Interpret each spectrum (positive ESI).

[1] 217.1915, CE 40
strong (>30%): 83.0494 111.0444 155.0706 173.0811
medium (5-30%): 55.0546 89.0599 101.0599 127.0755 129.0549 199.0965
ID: Low-mass fragments fit 101.0599 C5H9O2+, 89.0599 C4H9O2+, 55.0546 C4H7+. No formula scored well. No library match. The spectrum may be mixed. tR 0.9 min.

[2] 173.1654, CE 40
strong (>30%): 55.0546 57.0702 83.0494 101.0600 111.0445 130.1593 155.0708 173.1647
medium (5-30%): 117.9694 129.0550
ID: Likely formula C9H20N2O ([M+H]+, ion C9H21N2O+). The spectrum may be mixed. tR 0.9 min.

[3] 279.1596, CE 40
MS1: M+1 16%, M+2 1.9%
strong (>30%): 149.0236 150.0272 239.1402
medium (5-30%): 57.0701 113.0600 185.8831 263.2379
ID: The ion is C16H23O4+. Much of the strong signal is not assigned to this ion. tR 0.9 min.

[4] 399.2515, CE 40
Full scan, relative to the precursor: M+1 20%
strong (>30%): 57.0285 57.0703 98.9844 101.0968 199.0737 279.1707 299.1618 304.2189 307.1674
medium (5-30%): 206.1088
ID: Tentatively Tri(butoxyethyl)phosphate, CCCCOCCOP(=O)(OCCOCCCC)OCCOCCCC (C18H39O7P, [M+H]+). Likely class: Organic phosphoric acids and derivatives. tR 0.9 min.
Peaks: 299.1618 = C12H28O6P+; 199.0737 = C6H16O5P+; 101.0968 = C6H13O+; 98.9844 = H4O4P+; 57.0703 = C4H9+
Structure candidates for C18H39O7P [M+H]+, most likely first: Tri(butoxyethyl)phosphate, CCCCOCCOP(=O)(OCCOCCCC)OCCOCCCC 0.66; tris(pentan-3-yloxymethyl) phosphate, CCC(CC)OCOP(=O)(OCOC(CC)CC)OCOC(CC)CC 0.03; something else 0.31

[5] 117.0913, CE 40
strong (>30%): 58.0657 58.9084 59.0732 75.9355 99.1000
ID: Best ion formula, uncertain: C6H13O2+. May be an in-source fragment. Much of the strong signal is not assigned to this ion. The spectrum may be mixed. tR 0.9 min.

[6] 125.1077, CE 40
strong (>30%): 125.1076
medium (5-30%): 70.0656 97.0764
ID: The ion is C7H13N2+. This scan alone may not settle the call. The spectrum may be mixed. tR 0.9 min.
Peaks: 125.1076 = C7H13N2+ precursor; 97.0764 = C5H9N2+; 70.0656 = C4H8N+

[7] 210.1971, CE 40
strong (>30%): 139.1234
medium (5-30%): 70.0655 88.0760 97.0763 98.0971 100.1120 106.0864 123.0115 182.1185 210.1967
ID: Best ion formula, uncertain: C12H24N3+. The spectrum may be mixed. tR 0.9 min.
Peaks: 210.1967 = C12H24N3+ precursor; 139.1234 = C8H15N2+; 100.1120 = C6H14N+; 98.0971 = C6H12N+; 97.0763 = C5H9N2+; 70.0655 = C4H8N+

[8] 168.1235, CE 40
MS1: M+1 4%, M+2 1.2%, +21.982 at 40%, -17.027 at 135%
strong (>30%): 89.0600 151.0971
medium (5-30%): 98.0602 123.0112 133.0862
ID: Tentatively Triethylene glycol, OCCOCCOCCO or a related isomer (C6H14O4, [M+NH4]+). Likely class: Organooxygen compounds. tR 0.9 min.
Peaks: 151.0971 = C6H15O4+; 133.0862 = C6H13O3+; 89.0600 = C4H9O2+
Structure candidates for C6H14O4 [M+NH4]+, most likely first: Triethylene glycol, OCCOCCOCCO 0.49; something else 0.51

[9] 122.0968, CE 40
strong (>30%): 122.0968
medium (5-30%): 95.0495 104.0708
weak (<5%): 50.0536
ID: Best ion formula, uncertain: C8H12N+. The spectrum may be mixed. tR 0.9 min.

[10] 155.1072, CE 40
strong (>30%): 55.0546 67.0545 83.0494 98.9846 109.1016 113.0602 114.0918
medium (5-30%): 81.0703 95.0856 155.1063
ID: Likely formula C9H14O2 ([M+H]+, ion C9H15O2+). The spectrum may be mixed. tR 0.9 min.
Peaks: 155.1063 = C9H15O2+ precursor; 113.0602 = C6H9O2+; 109.1016 = C8H13+; 95.0856 = C7H11+; 83.0494 = C5H7O+; 81.0703 = C6H9+; 67.0545 = C5H7+; 55.0546 = C4H7+

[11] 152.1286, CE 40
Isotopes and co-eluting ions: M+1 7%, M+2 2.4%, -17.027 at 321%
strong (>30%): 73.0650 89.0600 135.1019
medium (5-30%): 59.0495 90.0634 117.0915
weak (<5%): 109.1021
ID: Tentatively 2-(2-Ethoxyethoxy)ethanol, CCOCCOCCO or a related isomer (C6H14O3, [M+NH4]+). Likely class: Organooxygen compounds. tR 0.9 min.
Peaks: 135.1019 = C6H15O3+; 117.0915 = C6H13O2+; 89.0600 = C4H9O2+; 73.0650 = C4H9O+; 59.0495 = C3H7O+
Structure candidates for C6H14O3 [M+NH4]+, most likely first: 2-(2-Ethoxyethoxy)ethanol, CCOCCOCCO 0.48; something else 0.52

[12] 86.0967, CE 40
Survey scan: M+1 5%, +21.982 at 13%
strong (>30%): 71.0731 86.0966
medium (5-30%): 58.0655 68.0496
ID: The ion is C5H12N+. tR 0.9 min.
Peaks: 86.0966 = C5H12N+ precursor; 58.0655 = C3H8N+
Structure candidates, most likely first: n,n,n-trimethylethenaminium, C=C[N+](C)(C)C as [M]+ 0.28; 1-methanidyl-2-methylazetidin-1-ium, [CH2-][NH+]1CCC1C as [M+H]+ 0.03; something else 0.69

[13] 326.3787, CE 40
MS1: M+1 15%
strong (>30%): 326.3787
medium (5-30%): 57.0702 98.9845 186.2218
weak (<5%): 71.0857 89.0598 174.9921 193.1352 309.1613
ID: The ion is C22H48N+. tR 0.9 min.

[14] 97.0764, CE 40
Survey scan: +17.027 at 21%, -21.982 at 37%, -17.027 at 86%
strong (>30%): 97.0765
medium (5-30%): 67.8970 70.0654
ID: Best ion formula, uncertain: C5H9N2+. This ion alone may not settle the call. tR 0.9 min.
Peaks: 97.0765 = C5H9N2+ precursor; 70.0654 = C4H8N+

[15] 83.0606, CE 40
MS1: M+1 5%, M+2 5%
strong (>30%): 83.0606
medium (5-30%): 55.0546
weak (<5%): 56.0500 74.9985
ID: Likely formula C4H6N2 ([M+H]+, ion C4H7N2+). tR 0.9 min.

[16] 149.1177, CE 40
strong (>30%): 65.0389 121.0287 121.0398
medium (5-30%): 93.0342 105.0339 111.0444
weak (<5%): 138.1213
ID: Best ion formula, uncertain: C7H17O3+. The spectrum may be mixed. tR 0.9 min.

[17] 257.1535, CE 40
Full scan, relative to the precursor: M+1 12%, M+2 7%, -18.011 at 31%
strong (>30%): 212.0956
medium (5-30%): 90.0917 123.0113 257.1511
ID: Mass differences fit C2H7N to 212.0956. Low-mass fragments fit 90.0917 C4H12NO+. No formula scored well. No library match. tR 1.0 min.

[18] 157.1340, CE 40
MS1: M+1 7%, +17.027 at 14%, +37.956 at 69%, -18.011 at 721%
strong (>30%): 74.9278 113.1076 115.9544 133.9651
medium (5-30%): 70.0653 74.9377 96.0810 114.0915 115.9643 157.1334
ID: The ion is C8H17N2O+. Much of the strong signal is not assigned to this ion. tR 1.0 min.

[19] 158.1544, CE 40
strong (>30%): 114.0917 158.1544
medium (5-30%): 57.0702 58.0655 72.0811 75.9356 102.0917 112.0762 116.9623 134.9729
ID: Likely formula C9H19NO ([M+H]+, ion C9H20NO+). The spectrum may be mixed. tR 1.0 min.
Peaks: 158.1544 = C9H20NO+ precursor; 114.0917 = C6H12NO+; 102.0917 = C5H12NO+; 72.0811 = C4H10N+; 58.0655 = C3H8N+; 57.0702 = C4H9+

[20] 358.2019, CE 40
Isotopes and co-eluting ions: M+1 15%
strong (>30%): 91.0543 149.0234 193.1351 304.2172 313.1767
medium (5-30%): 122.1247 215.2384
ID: Best ion formula, uncertain: C21H28NO4+. Much of the strong signal is not assigned to this ion. tR 1.0 min.

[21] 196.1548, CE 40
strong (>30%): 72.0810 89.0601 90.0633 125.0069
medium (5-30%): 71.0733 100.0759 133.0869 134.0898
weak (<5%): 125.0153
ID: Best ion formula, uncertain: C8H22NO4+. This spectrum alone may not be enough to confirm it. The spectrum may be mixed. tR 1.0 min.
Peaks: 133.0869 = C6H13O3+; 89.0601 = C4H9O2+

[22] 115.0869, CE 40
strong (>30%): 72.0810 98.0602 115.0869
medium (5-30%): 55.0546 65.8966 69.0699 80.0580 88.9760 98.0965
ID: Mass differences fit NH3 to 98.0602, HNCO to 72.0810. Candidate ion formulas, none certain: C5H11N2O+ (68% of fragment height). If right, neutral C5H10N2O, [M+H]+. Under C5H11N2O+: peaks explained: 98.0602 C5H8NO+, 72.0810 C4H10N+, 55.0546 C4H7+. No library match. The spectrum may be mixed. tR 1.0 min.

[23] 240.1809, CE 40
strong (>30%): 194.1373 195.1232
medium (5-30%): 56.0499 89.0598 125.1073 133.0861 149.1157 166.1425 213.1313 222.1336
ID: Best ion formula, uncertain: C10H26NO5+. This spectrum alone may not be enough to confirm it. The spectrum may be mixed. tR 1.0 min.

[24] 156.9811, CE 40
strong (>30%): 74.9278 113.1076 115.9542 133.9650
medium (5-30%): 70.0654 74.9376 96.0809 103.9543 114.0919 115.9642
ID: No formula scored well. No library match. The spectrum may be mixed. tR 1.0 min.

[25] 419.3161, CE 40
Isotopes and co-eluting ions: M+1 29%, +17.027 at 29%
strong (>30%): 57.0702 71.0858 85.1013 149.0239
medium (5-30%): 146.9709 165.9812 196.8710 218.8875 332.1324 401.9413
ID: Likely formula C26H42O4 ([M+H]+, ion C26H43O4+). Likely class: Benzene and substituted derivatives. tR 1.0 min.
Peaks: 149.0239 = C8H5O3+; 85.1013 = C6H13+; 71.0858 = C5H11+; 57.0702 = C4H9+
Structure candidates for C26H42O4 [M+H]+, most likely first: Diisononyl phthalate, CC(C)CCCCCCOC(=O)c1ccccc1C(=O)OCCCCCCC(C)C 0.30; Bis(3,5,5-trimethylhexyl) phthalate, CC(CCOC(=O)c1ccccc1C(=O)OCCC(C)CC(C)(C)C)CC(C)(C)C 0.05; bis(2,4-dimethylheptyl) benzene-1,2-dicarboxylate, CCCC(C)CC(C)COC(=O)c1ccccc1C(=O)OCC(C)CC(C)CCC 0.03; something else 0.62

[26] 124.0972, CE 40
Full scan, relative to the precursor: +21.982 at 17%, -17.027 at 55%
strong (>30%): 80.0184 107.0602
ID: Best ion formula, uncertain: C4H14NO3+. This ion alone may not settle the call. tR 1.0 min.

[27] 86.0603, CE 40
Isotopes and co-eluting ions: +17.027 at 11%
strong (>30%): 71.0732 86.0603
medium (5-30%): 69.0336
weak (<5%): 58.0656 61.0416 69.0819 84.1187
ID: The ion is C4H8NO+. This scan alone may not settle the call. tR 1.0 min.

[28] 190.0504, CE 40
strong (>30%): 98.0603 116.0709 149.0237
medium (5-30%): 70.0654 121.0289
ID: Best ion formula, uncertain: C10H8NO3+. The spectrum may be mixed. tR 1.0 min.

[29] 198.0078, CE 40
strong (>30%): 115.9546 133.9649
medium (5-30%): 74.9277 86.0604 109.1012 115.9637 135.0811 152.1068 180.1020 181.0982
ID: Likely inorganic or metal-containing ion. tR 1.1 min.

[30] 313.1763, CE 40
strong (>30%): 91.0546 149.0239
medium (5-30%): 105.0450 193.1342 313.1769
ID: Candidate ion formulas, none certain: C15H25N2O5+ (87% of fragment height). If right, neutral C15H24N2O5, [M+H]+. Under C15H25N2O5+: peaks explained: 193.1342 C11H17N2O+, 149.0239 C8H5O3+, 105.0450 C6H5N2+, 91.0546 C7H7+. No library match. The spectrum may be mixed. tR 1.1 min.

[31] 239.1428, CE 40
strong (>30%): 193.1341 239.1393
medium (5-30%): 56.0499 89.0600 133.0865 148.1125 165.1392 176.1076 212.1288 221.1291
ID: Low-mass fragments fit 133.0865 C6H13O3+, 89.0600 C4H9O2+. No formula scored well. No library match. The spectrum may be mixed. tR 1.1 min.

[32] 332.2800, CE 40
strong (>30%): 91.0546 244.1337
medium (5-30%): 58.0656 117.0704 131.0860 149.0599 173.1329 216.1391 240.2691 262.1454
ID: Low-mass fragments fit 131.0860 C10H11+, 117.0704 C9H9+, 91.0546 C7H7+, 58.0656 C3H8N+. No formula scored well. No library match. The spectrum may be mixed. tR 1.1 min.

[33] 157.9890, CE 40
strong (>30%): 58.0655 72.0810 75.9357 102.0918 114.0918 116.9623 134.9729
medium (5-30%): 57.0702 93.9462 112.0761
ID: No formula scored well. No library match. The spectrum may be mixed. tR 1.1 min.

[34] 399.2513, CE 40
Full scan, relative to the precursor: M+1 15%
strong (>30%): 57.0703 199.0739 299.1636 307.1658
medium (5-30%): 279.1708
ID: [M+H]+ of C18H39O7P; probably Tri(butoxyethyl)phosphate, CCCCOCCOP(=O)(OCCOCCCC)OCCOCCCC or a near isomer. Likely class: Organic phosphoric acids and derivatives. tR 1.1 min.
Peaks: 299.1636 = C12H28O6P+; 199.0739 = C6H16O5P+; 57.0703 = C4H9+
Structure candidates for C18H39O7P [M+H]+, most likely first: Tri(butoxyethyl)phosphate, CCCCOCCOP(=O)(OCCOCCCC)OCCOCCCC 0.53; tris[1-(2-methylpropoxy)ethyl] phosphate, CC(C)COC(C)OP(=O)(OC(C)OCC(C)C)OC(C)OCC(C)C 0.06; something else 0.41

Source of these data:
Mass spectrometer: Thermo Q Exactive HF-X Orbitrap
Preparation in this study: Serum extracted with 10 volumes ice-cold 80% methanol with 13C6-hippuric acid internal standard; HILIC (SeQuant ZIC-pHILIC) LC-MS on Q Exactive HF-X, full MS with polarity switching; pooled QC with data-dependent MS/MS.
Run details: run type: pooled QC; method: positive ion data-dependent MS/MS; chromatography: HILIC; SeQuant ZIC- pHILIC (150 x 2.1mm,5um); material: Blood (serum)
Project: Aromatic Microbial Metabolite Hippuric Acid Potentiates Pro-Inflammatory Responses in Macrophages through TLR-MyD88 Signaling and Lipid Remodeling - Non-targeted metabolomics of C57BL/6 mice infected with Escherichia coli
